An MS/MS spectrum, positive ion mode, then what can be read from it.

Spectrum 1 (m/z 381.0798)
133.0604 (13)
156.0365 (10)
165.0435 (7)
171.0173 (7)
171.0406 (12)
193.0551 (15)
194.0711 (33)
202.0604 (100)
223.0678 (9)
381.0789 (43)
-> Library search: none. No formula scored well. Observed at 17 s.

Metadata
Source: Malus domestica
MS platform: maXis
Material: apple cider
Strain: Granny
Keywords: apple cider
Accession: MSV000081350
